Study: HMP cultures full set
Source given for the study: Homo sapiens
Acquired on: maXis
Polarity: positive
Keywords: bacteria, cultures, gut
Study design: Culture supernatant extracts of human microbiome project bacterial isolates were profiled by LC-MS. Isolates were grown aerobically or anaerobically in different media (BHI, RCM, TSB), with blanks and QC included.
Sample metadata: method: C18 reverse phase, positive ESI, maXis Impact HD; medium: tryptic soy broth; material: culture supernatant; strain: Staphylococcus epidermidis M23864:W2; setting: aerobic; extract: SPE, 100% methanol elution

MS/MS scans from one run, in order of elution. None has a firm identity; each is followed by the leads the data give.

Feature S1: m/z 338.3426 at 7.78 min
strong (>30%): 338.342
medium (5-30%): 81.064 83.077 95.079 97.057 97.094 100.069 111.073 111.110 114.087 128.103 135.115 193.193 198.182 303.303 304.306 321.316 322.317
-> Probably FA 22:1 amide, C22H43NO, as [M+H]+.

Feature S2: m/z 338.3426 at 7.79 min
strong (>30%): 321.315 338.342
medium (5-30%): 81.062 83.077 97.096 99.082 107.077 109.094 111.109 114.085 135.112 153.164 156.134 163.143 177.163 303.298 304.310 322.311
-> Tentatively the lipid FA 22:1 amide (C22H43NO, [M+H]+).

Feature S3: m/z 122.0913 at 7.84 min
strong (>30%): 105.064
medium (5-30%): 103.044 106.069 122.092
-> Best ion formula, uncertain: C3H12N3O2+. This scan alone may not settle the call.

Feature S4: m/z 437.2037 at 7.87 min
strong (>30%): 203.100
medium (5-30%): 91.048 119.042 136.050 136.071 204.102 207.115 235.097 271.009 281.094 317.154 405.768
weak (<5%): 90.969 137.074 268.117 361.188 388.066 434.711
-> Best ion formula, uncertain: C20H29N4O7+. This scan alone may not settle the call.

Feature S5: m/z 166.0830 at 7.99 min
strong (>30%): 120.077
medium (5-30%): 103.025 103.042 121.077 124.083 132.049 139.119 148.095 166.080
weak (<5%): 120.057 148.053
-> Precursor loses CH2O2 to 120.077. Tentative formulas, best first: C4H12N3O4+ (score 0.10, explains 35%). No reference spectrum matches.

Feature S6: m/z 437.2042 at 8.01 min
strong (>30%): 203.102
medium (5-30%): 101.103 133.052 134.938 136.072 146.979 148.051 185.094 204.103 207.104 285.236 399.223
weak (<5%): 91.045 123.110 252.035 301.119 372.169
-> C20H29N4O7+; most likely C20H28N4O7 as [M+H]+. No structure assigned. This scan alone may not settle the call.
Ranked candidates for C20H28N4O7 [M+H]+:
- CC(N)C(=O)NC(Cc1ccc(O)cc1)C(=O)N1CCCC1C(=O)NC(CO)C(=O)O (in silico) (15%)
- something else (85%)
Fragment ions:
- m/z 136.072 C3H10N3O3+
- m/z 203.102 C8H15N2O4+
- m/z 207.104 C15H13N+•

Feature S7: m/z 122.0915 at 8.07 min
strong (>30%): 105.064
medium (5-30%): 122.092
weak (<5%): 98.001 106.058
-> Best ion formula, uncertain: C3H12N3O2+. This scan alone may not settle the call.

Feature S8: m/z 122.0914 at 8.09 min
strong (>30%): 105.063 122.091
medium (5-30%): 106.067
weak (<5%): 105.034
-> Best ion formula, uncertain: C3H12N3O2+. This scan alone may not settle the call.

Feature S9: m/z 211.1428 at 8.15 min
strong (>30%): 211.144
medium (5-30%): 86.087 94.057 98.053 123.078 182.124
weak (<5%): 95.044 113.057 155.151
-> Best ion formula, uncertain: C11H19N2O2+. This scan alone may not settle the call.

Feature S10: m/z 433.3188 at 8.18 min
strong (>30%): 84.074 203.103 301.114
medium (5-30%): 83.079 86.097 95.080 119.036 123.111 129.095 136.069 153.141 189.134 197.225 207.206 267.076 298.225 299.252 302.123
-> By mass alone: 86.097 C5H12N+. Formula: undetermined. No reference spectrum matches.

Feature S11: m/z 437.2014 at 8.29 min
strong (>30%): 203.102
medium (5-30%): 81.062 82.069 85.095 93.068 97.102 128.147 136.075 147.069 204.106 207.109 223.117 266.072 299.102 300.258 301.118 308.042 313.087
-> C20H29N4O7+; most likely C20H28N4O7 as [M+H]+. No structure assigned. This scan alone may not settle the call.
Ranked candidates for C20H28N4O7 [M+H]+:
- CC(N)C(=O)NC(Cc1ccc(O)cc1)C(=O)N1CCCC1C(=O)NC(CO)C(=O)O (in silico) (15%)
- something else (85%)
Fragment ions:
- m/z 136.075 C8H10NO+
- m/z 203.102 C8H15N2O4+
- m/z 207.109 C6H15N4O4+
- m/z 301.118 C16H17N2O4+

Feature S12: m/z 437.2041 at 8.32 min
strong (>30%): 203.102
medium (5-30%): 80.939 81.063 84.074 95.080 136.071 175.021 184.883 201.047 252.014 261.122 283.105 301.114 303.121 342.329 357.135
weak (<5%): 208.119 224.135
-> C20H29N4O7+; most likely C20H28N4O7 as [M+H]+. No structure assigned. This scan alone may not settle the call.
Ranked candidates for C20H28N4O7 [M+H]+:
- CC(N)C(=O)NC(Cc1ccc(O)cc1)C(=O)N1CCCC1C(=O)NC(CO)C(=O)O (in silico) (15%)
- something else (85%)
Fragment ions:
- m/z 136.071 C3H10N3O3+
- m/z 203.102 C8H15N2O4+
- m/z 252.014 C10H6NO7+
- m/z 261.122 C14H17N2O3+
- m/z 301.114 C11H17N4O6+

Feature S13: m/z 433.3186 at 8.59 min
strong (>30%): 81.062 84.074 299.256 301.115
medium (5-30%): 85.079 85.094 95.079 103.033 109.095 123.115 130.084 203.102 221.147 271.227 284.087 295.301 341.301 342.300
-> Formula: undetermined. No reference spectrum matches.

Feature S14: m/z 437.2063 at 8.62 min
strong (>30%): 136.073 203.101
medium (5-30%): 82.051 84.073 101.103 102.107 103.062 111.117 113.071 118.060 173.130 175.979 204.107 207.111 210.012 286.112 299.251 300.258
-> By mass alone: 113.071 C5H9N2O+, 111.117 C8H15+. Formula: undetermined. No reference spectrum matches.

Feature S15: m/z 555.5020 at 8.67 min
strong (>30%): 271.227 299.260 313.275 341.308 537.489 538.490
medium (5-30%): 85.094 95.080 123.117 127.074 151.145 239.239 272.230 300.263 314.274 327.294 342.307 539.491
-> Best ion formula, uncertain: C34H67O5+.
Fragment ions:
- m/z 123.117 C9H15+
- m/z 127.074 C7H11O2+
- m/z 271.227 C16H31O3+
- m/z 313.275 C19H37O3+
- m/z 537.489 C34H65O4+
